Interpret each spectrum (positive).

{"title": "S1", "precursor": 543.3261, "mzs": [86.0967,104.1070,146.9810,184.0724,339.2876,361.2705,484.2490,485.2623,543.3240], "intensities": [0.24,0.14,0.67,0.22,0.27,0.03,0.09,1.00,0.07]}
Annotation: Low-mass fragments fit 104.1070 C5H14NO+, 86.0967 C5H12N+. No confident formula. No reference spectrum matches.

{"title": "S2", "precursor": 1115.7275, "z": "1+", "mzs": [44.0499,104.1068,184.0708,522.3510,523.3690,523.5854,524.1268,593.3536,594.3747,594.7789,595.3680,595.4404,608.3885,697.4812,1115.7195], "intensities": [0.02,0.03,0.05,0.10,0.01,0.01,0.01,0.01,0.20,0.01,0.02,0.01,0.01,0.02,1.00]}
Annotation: Low-mass fragments fit 104.1068 C5H14NO+, 44.0499 C2H6N+. No confident formula. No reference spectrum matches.

{"title": "S3", "precursor": 300.2888, "z": "1+", "mzs": [44.0502,57.0701,62.0607,71.0841,83.0836,95.0838,170.1228,282.3007,283.2605], "intensities": [0.23,0.10,1.00,0.04,0.04,0.03,0.04,0.04,0.07], "annotation": ["C2H6N+","C4H9+","C2H8NO+","","","","","",""]}
Annotation: Best ion formula, uncertain: C18H38NO2+. The call may need more than this one scan.
Ranked candidates for C18H37NO2 [M+H]+: 0.42 Palmitoylethanolamide, CCCCCCCCCCCCCCCC(=O)NCCO; 0.58 none of these

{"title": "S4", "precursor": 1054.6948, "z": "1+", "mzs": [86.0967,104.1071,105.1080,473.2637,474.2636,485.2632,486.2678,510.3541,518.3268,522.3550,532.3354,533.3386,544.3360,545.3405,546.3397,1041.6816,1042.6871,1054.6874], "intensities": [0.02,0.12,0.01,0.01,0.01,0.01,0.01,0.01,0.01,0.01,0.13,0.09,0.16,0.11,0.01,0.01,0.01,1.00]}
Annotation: Low-mass fragments fit 104.1071 C5H14NO+, 86.0967 C5H12N+. No confident formula. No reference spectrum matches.

{"title": "S5", "precursor": 732.5479, "z": "1+", "mzs": [45.0343,57.0699,71.0859,85.1016,89.0598,117.0905,133.0856,169.1927,175.0940,177.1120,184.0743,213.2188,221.1362,257.2441,265.1633,715.5161,716.5221,732.5438], "intensities": [0.17,0.24,0.12,0.16,0.62,0.06,0.58,0.06,0.07,0.27,0.07,0.09,0.07,0.17,0.09,0.43,0.06,1.00], "annotation": ["C2H5O+","C4H9+","C5H11+","C6H13+","C4H9O2+","C6H13O2+","C6H13O3+","","","C8H17O4+","C12H10NO+","","","","C12H25O6+","C36H75O13+","","C36H78NO13+ (precursor)"]}
Annotation: [M+NH4]+ of C36H74O13; a weak lead is CCCCCCCCCCCCOCCOCCOCCOCCOCCOCCOCCOCCOCCOCCOCCOCCO or something close to it. Class: Organooxygen compounds.
Ranked candidates for C36H74O13 [M+NH4]+: 0.42 CCCCCCCCCCCCOCCOCCOCCOCCOCCOCCOCCOCCOCCOCCOCCOCCO; 0.58 none of these

{"title": "S6", "precursor": 542.3231, "z": "1+", "mzs": [74.0961,86.0966,104.1067,105.1101,146.9810,184.0729,240.0965,337.2714,359.2555,471.3451,483.2477,484.2497,485.2594,492.3519,504.3430,505.3492,512.2966,542.3206], "intensities": [0.03,0.27,0.66,0.07,0.43,0.11,0.03,0.18,0.05,0.03,1.00,0.10,0.03,0.03,0.03,0.03,0.03,0.59], "annotation": ["","C5H12N+","C5H14NO+","","C2H5NaO4P+","","","C19H38NaO3+","C21H36NaO3+","","C23H41NaO7P+","","","","","","","C26H50NNaO7P+ (precursor)"]}
Annotation: Ion C26H50NNaO7P+, likely [M+Na]+ of C26H50NO7P; structure open. Class: Glycerophospholipids.

{"title": "S7", "precursor": 568.3389, "z": "1+", "mzs": [60.0816,86.0970,98.9853,104.1076,124.9991,146.9803,184.0723,185.0748,363.2777,382.1842,385.2703,394.3246,463.2087,483.2402,509.2625,510.2672,515.3789,568.3345], "intensities": [0.10,0.20,0.04,0.67,0.06,0.20,0.94,0.04,0.04,0.05,0.09,0.04,0.04,0.04,1.00,0.10,0.04,0.69], "annotation": ["C3H10N+","C5H12N+","","C5H14NO+","","","","","","","","","","","C25H43NaO7P+","","","C28H52NNaO7P+ (precursor)"]}
Annotation: Best ion formula, uncertain: C28H52NNaO7P+.

{"title": "S8", "precursor": 566.3227, "z": "1+", "mzs": [86.0967,103.0745,104.1071,121.1016,146.9818,157.1203,195.1368,206.0174,254.0065,281.9984,302.0690,361.2689,383.2546,493.2606,507.2476,508.2545,510.2891,566.3179], "intensities": [0.39,0.05,0.51,0.04,0.57,0.05,0.04,0.07,0.05,0.05,0.07,0.16,0.17,0.04,1.00,0.04,0.20,0.73], "annotation": ["C5H12N+","C5H11O2+","C5H14NO+","C9H13+","C2H5NaO4P+","","C12H19O2+","C4H10NNaO5P+","","","","","","","C25H41NaO7P+","","","C28H50NNaO7P+ (precursor)"]}
Annotation: Probably LPC 20:4, C28H50NO7P, as [M+Na]+.

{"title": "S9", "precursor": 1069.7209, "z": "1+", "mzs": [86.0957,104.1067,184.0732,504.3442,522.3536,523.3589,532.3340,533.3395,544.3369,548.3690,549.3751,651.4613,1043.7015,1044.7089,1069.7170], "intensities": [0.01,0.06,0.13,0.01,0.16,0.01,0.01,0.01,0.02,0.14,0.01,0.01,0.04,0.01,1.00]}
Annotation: Low-mass fragments fit 104.1067 C5H14NO+, 86.0957 C5H12N+. No confident formula. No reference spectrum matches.

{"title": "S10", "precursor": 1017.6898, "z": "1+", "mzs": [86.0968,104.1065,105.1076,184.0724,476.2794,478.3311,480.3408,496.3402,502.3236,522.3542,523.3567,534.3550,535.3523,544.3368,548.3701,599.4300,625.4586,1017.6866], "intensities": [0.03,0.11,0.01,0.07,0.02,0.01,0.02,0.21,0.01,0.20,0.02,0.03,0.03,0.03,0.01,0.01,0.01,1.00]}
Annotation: Low-mass fragments fit 104.1065 C5H14NO+, 86.0968 C5H12N+. No confident formula. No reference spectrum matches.

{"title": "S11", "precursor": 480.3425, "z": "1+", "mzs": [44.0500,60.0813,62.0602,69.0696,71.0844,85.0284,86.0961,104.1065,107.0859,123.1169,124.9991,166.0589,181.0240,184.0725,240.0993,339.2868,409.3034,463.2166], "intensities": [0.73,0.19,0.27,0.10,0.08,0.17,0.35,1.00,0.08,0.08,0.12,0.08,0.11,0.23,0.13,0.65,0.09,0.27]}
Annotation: Low-mass fragments fit 123.1169 C9H15+, 107.0859 C8H11+, 104.1065 C5H14NO+, 86.0961 C5H12N+, 85.0284 C4H5O2+, 69.0696 C5H9+, 62.0602 C2H8NO+, 60.0813 C3H10N+, 44.0500 C2H6N+. Tentative formulas, best first: C26H46N3O5+ (score 0.26, explains 78%). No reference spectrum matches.

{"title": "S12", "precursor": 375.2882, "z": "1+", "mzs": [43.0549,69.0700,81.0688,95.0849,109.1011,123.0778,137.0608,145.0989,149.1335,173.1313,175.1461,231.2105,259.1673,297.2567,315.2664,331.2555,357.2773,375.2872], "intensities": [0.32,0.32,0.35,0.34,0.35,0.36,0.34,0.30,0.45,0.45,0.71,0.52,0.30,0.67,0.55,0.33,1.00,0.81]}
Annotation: Composition C24H39O3+; not identified further.

{"title": "S13", "precursor": 93.0698, "z": "1+", "mzs": [41.0387,51.0238,53.0394,65.0391,77.0388,78.0478,91.0552,93.0699], "intensities": [0.02,0.41,0.06,0.06,1.00,0.06,0.19,0.07], "annotation": ["","C4H3+","C4H5+","C5H5+","C6H5+","","","C7H9+ (precursor)"]}
Annotation: Best ion formula, uncertain: C7H9+. Possibly formed in the source.

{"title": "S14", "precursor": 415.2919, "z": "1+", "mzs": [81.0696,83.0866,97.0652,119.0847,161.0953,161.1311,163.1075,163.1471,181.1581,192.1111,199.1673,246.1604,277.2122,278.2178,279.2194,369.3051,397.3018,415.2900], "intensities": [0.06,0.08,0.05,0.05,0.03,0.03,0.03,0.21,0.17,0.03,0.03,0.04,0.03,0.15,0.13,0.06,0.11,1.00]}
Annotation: Low-mass fragments fit 163.1471 C12H19+, 163.1075 C6H15N2O3+, 119.0847 C9H11+, 97.0652 C6H9O+, 81.0696 C6H9+. No confident formula. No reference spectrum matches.

{"title": "S15", "precursor": 642.3754, "z": "1+", "mzs": [86.0964,97.0653,104.1067,184.0713,185.0750,278.9933,292.9913,307.0260,367.2812,437.3159,459.3071,583.2995,584.3042,597.2764,642.3738], "intensities": [0.12,0.02,0.02,0.05,0.04,0.03,0.02,0.05,0.02,0.02,0.35,1.00,0.07,0.02,0.85], "annotation": ["C5H12N+","","","","","","","","","","","C28H49NaO9P+","","","C31H58NNaO9P+ (precursor)"]}
Annotation: Best ion formula, uncertain: C31H58NNaO9P+.

{"title": "S16", "precursor": 674.4017, "mzs": [86.0964,146.9808,184.0728,491.3313,492.3347,615.3246,616.3306,674.3986], "intensities": [0.05,0.01,0.08,0.19,0.01,0.49,0.04,1.00], "annotation": ["C5H12N+","","","C27H48NaO6+","","C29H53NaO10P+","","C32H62NNaO10P+ (precursor)"]}
Annotation: Composition C32H62NNaO10P+; not identified further. Class: Glycerophospholipids.

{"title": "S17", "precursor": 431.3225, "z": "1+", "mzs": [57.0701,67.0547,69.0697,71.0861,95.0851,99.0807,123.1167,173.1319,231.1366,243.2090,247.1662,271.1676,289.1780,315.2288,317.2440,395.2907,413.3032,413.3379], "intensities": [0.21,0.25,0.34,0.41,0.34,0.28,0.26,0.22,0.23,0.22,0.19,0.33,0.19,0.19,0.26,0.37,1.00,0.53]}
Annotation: Low-mass fragments fit 173.1319 C13H17+, 123.1167 C9H15+, 99.0807 C6H11O+, 95.0851 C7H11+, 69.0697 C5H9+, 67.0547 C5H7+, 57.0701 C4H9+. No confident formula. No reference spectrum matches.

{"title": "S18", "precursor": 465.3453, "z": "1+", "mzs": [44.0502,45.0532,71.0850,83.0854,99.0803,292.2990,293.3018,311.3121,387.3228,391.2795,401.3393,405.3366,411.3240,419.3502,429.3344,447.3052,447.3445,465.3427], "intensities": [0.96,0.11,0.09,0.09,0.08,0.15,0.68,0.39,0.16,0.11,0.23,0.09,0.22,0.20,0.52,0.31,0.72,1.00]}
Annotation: Low-mass fragments fit 99.0803 C6H11O+, 83.0854 C6H11+, 71.0850 C5H11+. No confident formula. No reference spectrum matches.

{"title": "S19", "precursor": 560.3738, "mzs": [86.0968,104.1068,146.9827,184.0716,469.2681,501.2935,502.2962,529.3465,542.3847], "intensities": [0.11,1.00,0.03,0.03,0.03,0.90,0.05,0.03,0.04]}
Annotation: Low-mass fragments fit 104.1068 C5H14NO+, 86.0968 C5H12N+. No confident formula. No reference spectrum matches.

{"title": "S20", "precursor": 459.3652, "z": "1+", "mzs": [55.0546,57.0699,69.0698,71.0853,81.0695,83.0851,95.0851,97.1007,109.1002,111.1165,125.0953,143.1056,147.1161,165.1261,239.1596,245.2250,263.2339,281.2451], "intensities": [0.18,0.40,0.43,0.19,0.30,0.73,0.26,1.00,0.20,0.27,0.66,0.40,0.17,0.21,0.17,0.51,0.44,0.44], "annotation": ["C4H7+","C4H9+","C5H9+","C5H11+","C6H9+","C6H11+","C7H11+","C7H13+","C8H13+","C8H15+","C8H13O+","C8H15O2+","C11H15+","C11H17O+","","C18H29+","",""]}
Annotation: Best ion formula, uncertain: C26H51O6+.

{"title": "S21", "precursor": 313.2729, "z": "1+", "mzs": [41.0390,43.0550,55.0544,57.0341,57.0702,67.0538,69.0712,71.0858,79.0547,81.0697,83.0859,85.1015,91.0539,95.0858,97.1011,109.1000,257.2458,313.2726], "intensities": [0.05,0.43,0.07,0.26,1.00,0.07,0.15,0.77,0.05,0.16,0.21,0.33,0.06,0.20,0.15,0.13,0.10,0.27], "annotation": ["C3H5+","C3H7+","C4H7+","C3H5O+","C4H9+","C5H7+","","C5H11+","C6H7+","C6H9+","C6H11+","C6H13+","C7H7+","C7H11+","C7H13+","C8H13+","","C19H37O3+ (precursor)"]}
Annotation: Probably MG 16:0, C19H38O4, as [M+H-H2O]+.

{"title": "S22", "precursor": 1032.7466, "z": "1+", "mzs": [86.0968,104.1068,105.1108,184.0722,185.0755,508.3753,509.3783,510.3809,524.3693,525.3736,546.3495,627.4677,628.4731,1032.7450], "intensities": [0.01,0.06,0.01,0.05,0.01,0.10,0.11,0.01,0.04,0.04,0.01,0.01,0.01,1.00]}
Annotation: Low-mass fragments fit 104.1068 C5H14NO+, 86.0968 C5H12N+. No confident formula. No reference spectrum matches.

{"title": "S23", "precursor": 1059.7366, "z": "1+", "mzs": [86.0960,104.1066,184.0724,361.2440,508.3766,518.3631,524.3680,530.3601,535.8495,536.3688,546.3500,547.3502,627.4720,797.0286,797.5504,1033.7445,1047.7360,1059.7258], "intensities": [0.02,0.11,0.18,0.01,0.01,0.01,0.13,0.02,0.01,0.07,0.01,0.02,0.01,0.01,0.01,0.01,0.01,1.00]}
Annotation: Low-mass fragments fit 104.1066 C5H14NO+, 86.0960 C5H12N+. No confident formula. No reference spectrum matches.

{"title": "S24", "precursor": 690.4335, "z": "1+", "mzs": [57.0710,71.0726,71.0865,86.0964,104.1053,146.9805,184.0715,408.3130,441.2346,475.3380,487.0437,507.3680,508.3642,599.3255,631.3560,632.3582,658.4057,690.4312], "intensities": [0.01,0.03,0.01,0.08,0.03,0.04,0.43,0.01,0.01,0.07,0.02,0.13,0.02,0.04,0.52,0.07,0.07,1.00], "annotation": ["","","","C5H12N+","","C2H5NaO4P+","","","","","","C30H51O6+","","","C30H57NaO10P+","","C32H62NNaO9P+",""]}
Annotation: Best ion formula, uncertain: C33H66NNaO10P+.
Ranked candidates for C33H66NO10P [M+Na]+: 0.17 CCCCCCCCCCCCCCCCCC(=O)OCC(COP(=O)([O-])OCC[N+](C)(C)C)OC(=O)CCCC(OC)OC (in silico); 0.83 none of these

{"title": "S25", "precursor": 668.3912, "z": "1+", "mzs": [86.0963,146.9800,184.0721,485.3223,486.3221,609.3155,610.3185,668.3879], "intensities": [0.14,0.03,0.03,0.37,0.02,0.96,0.09,1.00], "annotation": ["C5H12N+","","","","","C30H51NaO9P+","","C33H60NNaO9P+ (precursor)"]}
Annotation: Best ion formula, uncertain: C33H60NNaO9P+.

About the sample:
Organism: Homo sapiens
Acquired on: 6545 Q-TOF LC/MS
Project: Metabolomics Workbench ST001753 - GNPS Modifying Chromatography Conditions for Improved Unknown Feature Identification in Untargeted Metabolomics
